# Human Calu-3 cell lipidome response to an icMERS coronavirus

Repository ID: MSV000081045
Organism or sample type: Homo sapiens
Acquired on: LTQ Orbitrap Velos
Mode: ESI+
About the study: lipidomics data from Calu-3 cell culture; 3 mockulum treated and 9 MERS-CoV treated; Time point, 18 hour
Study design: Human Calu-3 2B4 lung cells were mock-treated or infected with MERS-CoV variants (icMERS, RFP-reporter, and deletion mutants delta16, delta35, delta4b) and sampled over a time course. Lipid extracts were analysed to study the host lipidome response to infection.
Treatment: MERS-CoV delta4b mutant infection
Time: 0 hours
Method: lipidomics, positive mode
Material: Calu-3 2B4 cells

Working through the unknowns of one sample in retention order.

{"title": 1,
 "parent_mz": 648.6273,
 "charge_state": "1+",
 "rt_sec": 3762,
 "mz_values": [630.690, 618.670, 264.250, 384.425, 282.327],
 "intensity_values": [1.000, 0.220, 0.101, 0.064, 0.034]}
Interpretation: The ion is C42H82NO3+. A better scan would help confirm this. Some main peaks are unassigned, so the spectrum may be mixed.

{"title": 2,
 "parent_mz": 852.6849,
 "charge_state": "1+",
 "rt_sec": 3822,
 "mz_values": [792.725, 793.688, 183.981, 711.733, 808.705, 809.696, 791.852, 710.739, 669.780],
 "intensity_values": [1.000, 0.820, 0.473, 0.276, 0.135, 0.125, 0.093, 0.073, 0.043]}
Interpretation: Tentative composition C50H95NO7P+. A better scan would help confirm this.

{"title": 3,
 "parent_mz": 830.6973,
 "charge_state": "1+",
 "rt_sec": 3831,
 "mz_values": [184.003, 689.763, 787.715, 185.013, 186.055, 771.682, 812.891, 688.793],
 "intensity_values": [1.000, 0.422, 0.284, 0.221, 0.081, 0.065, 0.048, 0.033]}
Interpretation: Tentative composition C48H97NO7P+.

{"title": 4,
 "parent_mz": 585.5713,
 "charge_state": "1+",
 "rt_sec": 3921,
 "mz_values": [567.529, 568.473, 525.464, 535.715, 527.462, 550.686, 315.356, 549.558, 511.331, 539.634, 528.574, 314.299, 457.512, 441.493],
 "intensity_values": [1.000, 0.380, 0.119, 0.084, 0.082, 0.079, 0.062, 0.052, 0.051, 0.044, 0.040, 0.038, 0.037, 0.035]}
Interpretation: Tentative composition C37H75O4+. What was isolated is the M+2 isotope of that ion.

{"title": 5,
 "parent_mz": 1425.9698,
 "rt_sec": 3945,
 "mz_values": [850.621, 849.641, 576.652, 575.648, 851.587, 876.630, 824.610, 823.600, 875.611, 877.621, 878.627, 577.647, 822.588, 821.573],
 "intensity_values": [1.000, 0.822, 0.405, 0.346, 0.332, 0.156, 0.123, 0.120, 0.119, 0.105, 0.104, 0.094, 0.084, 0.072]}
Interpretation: Tentative composition C77H144NaO17P2+. A better scan would help confirm this. Some main peaks are unassigned, so the spectrum may be mixed.

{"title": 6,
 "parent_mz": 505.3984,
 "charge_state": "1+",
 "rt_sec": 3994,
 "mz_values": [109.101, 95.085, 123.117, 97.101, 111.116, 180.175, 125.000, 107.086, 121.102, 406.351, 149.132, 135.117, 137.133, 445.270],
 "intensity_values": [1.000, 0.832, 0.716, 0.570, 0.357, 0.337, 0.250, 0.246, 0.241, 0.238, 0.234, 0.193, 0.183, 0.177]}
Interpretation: Formula candidates: C30H53N2O4+, score 0.60. If right, neutral C30H52N2O4, [M+H]+. Under C30H53N2O4+: assigned ions: 180.175 C12H22N+, 149.132 C11H17+, 137.133 C10H17+, 135.117 C10H15+, 123.117 C9H15+, 121.102 C9H13+, 111.116 C8H15+, 109.101 C8H13+, 107.086 C8H11+, 97.101 C7H13+, 95.085 C7H11+.

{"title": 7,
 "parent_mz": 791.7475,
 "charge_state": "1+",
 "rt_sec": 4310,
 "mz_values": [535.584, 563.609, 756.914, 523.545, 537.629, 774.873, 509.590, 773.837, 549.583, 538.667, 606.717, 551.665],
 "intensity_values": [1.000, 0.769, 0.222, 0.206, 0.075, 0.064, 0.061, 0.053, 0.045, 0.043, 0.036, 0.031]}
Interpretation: Tentative composition C51H99O5+. Confidence 0.55.
Peak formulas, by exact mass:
523.545 C35H71O2+
535.584 C37H75O+

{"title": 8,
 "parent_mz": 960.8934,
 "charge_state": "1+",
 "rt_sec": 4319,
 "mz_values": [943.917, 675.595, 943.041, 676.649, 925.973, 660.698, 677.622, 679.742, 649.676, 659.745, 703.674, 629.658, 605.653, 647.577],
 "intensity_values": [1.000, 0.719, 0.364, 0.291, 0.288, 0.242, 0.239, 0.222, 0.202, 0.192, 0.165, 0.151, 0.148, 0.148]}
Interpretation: Tentative composition C61H118NO6+.

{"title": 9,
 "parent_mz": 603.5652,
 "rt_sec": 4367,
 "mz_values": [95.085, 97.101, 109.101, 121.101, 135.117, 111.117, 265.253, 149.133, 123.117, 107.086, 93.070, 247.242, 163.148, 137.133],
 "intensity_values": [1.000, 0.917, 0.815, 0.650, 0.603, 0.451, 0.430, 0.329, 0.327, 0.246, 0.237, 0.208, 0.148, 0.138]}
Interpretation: By mass alone: 163.148 C12H19+, 149.133 C11H17+, 137.133 C10H17+, 135.117 C10H15+, 123.117 C9H15+, 121.101 C9H13+, 111.117 C8H15+, 109.101 C8H13+, 107.086 C8H11+, 97.101 C7H13+, 95.085 C7H11+, 93.070 C7H9+.

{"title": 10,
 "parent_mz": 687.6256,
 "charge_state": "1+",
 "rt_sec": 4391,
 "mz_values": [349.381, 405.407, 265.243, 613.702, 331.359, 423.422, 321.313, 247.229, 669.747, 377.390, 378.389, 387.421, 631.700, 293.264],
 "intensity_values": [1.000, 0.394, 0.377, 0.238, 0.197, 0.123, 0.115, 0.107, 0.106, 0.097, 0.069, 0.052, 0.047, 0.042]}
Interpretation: The ion is C45H83O4+. A better scan would help confirm this.

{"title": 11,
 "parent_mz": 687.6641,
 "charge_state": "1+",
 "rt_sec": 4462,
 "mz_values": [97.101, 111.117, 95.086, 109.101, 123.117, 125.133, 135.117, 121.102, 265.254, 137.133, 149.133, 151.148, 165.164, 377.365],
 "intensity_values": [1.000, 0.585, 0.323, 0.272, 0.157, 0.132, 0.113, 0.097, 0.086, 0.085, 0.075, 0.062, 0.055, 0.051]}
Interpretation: Formula candidates: C46H87O3+, score 0.84. If right, neutral C46H86O3, [M+H]+. Under C46H87O3+: peaks explained: 265.254 C18H33O+, 165.164 C12H21+, 151.148 C11H19+, 149.133 C11H17+, 137.133 C10H17+, 135.117 C10H15+, 125.133 C9H17+, 123.117 C9H15+, 121.102 C9H13+, 111.117 C8H15+, 109.101 C8H13+, 97.101 C7H13+, 95.086 C7H11+.

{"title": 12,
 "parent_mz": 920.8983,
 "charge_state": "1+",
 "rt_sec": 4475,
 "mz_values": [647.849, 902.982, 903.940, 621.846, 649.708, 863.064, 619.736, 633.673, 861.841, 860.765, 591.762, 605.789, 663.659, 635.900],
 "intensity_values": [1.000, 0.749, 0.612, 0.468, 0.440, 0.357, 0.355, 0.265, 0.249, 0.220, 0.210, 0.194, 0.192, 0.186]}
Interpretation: The ion is C59H118NO5+. A better scan would help confirm this.

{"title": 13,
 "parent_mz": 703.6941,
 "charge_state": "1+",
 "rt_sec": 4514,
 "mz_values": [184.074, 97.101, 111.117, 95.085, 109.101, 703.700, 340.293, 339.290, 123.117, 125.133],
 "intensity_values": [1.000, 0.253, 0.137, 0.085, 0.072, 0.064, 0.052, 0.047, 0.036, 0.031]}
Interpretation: By mass alone: 111.117 C8H15+, 109.101 C8H13+, 97.101 C7H13+, 95.085 C7H11+.

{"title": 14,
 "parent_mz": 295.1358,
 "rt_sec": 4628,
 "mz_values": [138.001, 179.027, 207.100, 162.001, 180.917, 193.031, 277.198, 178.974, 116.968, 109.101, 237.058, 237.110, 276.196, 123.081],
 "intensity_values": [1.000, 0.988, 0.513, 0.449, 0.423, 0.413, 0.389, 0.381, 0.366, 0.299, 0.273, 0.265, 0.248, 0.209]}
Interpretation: By mass alone: 123.081 C8H11O+, 109.101 C8H13+.

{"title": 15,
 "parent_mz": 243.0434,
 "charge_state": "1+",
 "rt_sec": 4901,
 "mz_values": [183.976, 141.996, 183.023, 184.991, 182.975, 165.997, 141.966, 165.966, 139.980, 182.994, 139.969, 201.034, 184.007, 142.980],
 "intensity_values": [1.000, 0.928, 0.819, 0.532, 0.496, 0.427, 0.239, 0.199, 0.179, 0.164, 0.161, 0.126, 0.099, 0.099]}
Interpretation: Losses from the precursor: C2H2O to 201.034, C2H4O2 to 183.023.

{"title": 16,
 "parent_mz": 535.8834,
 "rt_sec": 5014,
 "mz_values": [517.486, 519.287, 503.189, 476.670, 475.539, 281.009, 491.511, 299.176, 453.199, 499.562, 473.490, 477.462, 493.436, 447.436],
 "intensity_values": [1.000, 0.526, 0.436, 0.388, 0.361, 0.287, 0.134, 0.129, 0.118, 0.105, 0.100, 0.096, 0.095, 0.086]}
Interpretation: Reads as inorganic or metal-containing ion. A better scan would help confirm this. Confidence 0.78.

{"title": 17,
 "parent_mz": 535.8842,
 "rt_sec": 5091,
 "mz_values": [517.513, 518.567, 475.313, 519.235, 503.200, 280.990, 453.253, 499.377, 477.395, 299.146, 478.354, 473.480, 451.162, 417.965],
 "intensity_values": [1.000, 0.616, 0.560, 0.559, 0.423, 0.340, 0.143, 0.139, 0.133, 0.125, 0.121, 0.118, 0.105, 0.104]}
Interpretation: Reads as inorganic or metal-containing ion. A better scan would help confirm this. Confidence 0.78.

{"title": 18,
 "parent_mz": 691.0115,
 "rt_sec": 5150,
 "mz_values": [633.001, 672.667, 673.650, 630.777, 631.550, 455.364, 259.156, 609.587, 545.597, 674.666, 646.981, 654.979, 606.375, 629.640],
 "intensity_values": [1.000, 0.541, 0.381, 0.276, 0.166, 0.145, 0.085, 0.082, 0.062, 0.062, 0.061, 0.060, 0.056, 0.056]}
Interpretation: Reads as inorganic or metal-containing ion. A better scan would help confirm this. Confidence 0.75.

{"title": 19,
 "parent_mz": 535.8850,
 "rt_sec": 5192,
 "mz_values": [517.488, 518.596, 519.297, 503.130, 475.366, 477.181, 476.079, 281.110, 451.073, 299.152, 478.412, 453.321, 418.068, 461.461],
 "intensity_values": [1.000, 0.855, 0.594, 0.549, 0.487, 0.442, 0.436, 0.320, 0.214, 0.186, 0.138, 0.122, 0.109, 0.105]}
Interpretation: Reads as inorganic or metal-containing ion. A better scan would help confirm this. Confidence 0.78.

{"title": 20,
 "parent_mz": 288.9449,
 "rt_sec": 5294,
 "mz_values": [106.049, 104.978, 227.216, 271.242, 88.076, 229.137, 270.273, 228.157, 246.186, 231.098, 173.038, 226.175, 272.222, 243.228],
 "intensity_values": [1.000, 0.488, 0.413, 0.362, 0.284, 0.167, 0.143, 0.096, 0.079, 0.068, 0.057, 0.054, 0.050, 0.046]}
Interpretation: By mass alone: 88.076 C4H10NO+.

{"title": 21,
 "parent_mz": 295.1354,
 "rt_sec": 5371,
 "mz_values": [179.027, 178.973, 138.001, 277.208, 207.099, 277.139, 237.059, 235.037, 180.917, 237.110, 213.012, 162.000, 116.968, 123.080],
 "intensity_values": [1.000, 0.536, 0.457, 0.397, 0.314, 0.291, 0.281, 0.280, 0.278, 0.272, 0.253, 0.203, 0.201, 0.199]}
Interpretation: No annotation.
